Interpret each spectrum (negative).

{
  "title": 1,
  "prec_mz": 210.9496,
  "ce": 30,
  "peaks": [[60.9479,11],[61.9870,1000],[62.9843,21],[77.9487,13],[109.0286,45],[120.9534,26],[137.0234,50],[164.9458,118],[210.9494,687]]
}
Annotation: Likely inorganic or metal-containing ion. Estimated probability 0.80. RT 10.2 min.

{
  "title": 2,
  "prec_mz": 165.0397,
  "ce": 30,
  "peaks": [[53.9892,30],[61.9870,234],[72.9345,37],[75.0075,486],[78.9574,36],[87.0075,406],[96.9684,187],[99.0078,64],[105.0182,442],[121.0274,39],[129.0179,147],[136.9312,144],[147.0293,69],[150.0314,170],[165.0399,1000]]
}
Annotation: Tentative composition C5H9O6-. This spectrum alone may not be enough to confirm it. Estimated probability 0.62. RT 12.4 min.
Peak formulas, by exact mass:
  75.0075 = C2H3O3- (loss of C3H6O3)
  87.0075 = C3H3O3- (loss of C2H6O3)
  99.0078 = C4H3O3- (loss of CH6O3)
  105.0182 = C3H5O4- (loss of C2H4O2)
  129.0179 = C5H5O4- (loss of 2 H2O)
  147.0293 = C5H7O5- (loss of H2O)
  165.0399 = C5H9O6- (precursor)

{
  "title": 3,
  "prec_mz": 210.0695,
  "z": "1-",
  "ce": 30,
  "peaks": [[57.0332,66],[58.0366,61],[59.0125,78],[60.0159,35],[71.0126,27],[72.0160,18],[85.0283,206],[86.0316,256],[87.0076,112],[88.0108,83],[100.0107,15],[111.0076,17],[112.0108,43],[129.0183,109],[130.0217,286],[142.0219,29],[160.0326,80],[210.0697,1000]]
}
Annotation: Composition C7H13O7-; not identified further. What was isolated is the M+1 isotope of that ion. RT 8.0 min.

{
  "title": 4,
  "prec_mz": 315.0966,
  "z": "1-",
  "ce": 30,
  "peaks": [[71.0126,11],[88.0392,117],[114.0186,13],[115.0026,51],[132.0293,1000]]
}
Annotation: Formula candidates: C16H15N2O5- (score 0.14, explains 100%). Small ions: 115.0026 C4H3O4-, 88.0392 C3H6NO2-. RT 9.1 min.

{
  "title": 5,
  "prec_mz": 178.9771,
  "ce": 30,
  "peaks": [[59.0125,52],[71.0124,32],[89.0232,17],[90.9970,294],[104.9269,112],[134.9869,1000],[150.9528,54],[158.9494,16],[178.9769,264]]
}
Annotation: Losses from the precursor: CO2 to 134.9869. Small ions: 59.0125 C2H3O2-. RT 11.7 min.

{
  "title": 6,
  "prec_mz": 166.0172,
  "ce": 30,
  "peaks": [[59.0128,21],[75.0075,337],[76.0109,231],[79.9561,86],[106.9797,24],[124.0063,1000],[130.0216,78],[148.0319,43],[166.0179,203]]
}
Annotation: [M-H]- of C4H9NO4S, probably N-Acetyltaurine, CC(=O)NCCS(=O)(=O)O. Estimated probability 0.78. RT 8.2 min.
Peak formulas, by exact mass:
  75.0075 = C2H3O3- (loss of C2H5NOS)
  124.0063 = C2H6NO3S- taurine
  166.0179 = C4H8NO4S- (precursor)
Possible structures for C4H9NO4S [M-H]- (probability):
  N-Acetyltaurine, CC(=O)NCCS(=O)(=O)O: 78%
  none of these: 22%

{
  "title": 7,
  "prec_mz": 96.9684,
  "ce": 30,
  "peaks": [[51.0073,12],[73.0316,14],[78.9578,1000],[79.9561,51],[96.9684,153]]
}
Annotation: Likely inorganic or metal-containing ion. Estimated probability 0.65. RT 12.5 min.

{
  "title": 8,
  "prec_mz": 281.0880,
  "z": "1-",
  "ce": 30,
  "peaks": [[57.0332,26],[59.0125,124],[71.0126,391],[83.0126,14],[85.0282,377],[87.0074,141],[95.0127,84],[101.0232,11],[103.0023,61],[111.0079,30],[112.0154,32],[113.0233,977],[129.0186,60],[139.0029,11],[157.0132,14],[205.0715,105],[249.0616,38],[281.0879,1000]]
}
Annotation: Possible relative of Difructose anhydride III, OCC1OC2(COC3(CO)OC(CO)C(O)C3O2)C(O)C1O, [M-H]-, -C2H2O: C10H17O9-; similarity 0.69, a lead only. Formula candidates: C10H17O9- (score 0.74, explains 88%); C11H13N4O5- (score 0.17, explains 100%). The first would be C10H18O9 as [M-H]-. Assuming C10H17O9-: main product ions: 129.0186 C5H5O4-, 113.0233 C5H5O3-, 103.0023 C3H3O4-, 95.0127 C5H3O2-, 87.0074 C3H3O3-, 85.0282 C4H5O2-, 71.0126 C3H3O2-, 59.0125 C2H3O2-. RT 8.3 min.

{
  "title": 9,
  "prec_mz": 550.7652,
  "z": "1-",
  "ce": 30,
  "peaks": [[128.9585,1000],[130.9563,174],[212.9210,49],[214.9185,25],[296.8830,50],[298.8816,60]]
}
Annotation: Likely inorganic or metal-containing ion. Estimated probability 0.80. RT 7.0 min.

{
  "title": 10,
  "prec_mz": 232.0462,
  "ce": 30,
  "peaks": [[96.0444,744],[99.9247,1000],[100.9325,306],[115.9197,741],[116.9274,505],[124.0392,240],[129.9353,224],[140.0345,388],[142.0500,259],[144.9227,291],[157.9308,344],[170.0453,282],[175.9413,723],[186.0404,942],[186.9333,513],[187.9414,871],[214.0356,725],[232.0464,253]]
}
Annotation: Composition C8H10NO7-; not identified further. Some main peaks are unassigned, so the spectrum may be mixed. The spectrum may be mixed. RT 8.8 min.

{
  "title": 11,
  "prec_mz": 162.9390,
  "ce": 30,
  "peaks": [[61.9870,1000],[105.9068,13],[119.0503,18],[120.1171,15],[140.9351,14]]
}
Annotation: Likely inorganic or metal-containing ion. Estimated probability 0.65. RT 7.2 min.

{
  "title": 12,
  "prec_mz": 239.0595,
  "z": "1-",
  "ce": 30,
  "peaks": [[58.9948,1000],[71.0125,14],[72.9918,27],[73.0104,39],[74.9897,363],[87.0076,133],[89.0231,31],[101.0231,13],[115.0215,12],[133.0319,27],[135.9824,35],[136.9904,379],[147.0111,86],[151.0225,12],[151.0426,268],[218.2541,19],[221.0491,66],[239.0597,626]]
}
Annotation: Formula candidates: C8H15O6S- (score 0.88, explains 92%). The first would be C8H16O6S as [M-H]-. Assuming C8H15O6S-: peaks explained: 151.0426 C5H11O3S-, 147.0111 C5H7O3S-, 136.9904 C3H5O4S-, 87.0076 C3H3O3-, 74.9897 C2H3OS-, 58.9948 C2H3S-. Losses from the precursor: C6H12O6 to 58.9948. RT 8.0 min.

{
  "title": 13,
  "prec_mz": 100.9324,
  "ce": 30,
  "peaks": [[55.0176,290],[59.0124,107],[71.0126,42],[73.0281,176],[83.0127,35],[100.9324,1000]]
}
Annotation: Unassigned. The spectrum may be mixed. RT 7.5 min.

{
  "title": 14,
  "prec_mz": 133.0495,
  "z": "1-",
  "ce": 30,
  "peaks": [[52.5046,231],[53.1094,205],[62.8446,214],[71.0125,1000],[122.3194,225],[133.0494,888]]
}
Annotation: Tentative composition C5H9O4-. This scan alone may not settle the call. Estimated probability 0.83. RT 7.0 min.
Peak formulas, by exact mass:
  71.0125 = C3H3O2- (loss of C2H6O2)
  133.0494 = C5H9O4- (precursor)

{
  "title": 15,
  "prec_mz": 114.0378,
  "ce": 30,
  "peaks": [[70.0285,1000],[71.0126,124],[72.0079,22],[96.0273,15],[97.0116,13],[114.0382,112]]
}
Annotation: No confident match or formula. The spectrum may be mixed. RT 8.6 min.

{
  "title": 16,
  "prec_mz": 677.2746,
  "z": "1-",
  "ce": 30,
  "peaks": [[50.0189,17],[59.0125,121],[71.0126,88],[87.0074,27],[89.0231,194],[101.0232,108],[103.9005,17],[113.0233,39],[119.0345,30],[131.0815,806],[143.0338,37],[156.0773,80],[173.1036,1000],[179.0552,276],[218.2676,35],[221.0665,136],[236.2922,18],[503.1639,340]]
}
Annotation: Small ions: 101.0232 C4H5O3-, 89.0231 C3H5O3-, 71.0126 C3H3O2-, 59.0125 C2H3O2-. Commonly read as 89.0231 (lactate), though other structures fit. RT 9.5 min.

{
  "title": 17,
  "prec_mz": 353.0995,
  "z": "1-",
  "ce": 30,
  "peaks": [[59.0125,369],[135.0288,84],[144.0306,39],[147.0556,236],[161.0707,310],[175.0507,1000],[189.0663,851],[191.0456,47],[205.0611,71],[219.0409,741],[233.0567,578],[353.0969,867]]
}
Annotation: Small ions: 59.0125 C2H3O2-. RT 7.9 min.

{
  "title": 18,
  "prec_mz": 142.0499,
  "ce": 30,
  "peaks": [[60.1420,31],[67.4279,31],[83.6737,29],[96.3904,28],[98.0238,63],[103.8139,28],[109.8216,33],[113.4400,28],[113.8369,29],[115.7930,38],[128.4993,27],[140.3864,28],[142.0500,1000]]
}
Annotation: Tentative composition C6H8NO3-. May be an in-source fragment. RT 7.4 min.

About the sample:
Sample origin: Arabidopsis thaliana
Mass spectrometer: Thermo Q Exactive HF hybrid Orbitrap
Material: plant tissue
Method: HILIC amide, negative mode
Dataset: Arabidopsis Nit1 knockout metabolomics
Repository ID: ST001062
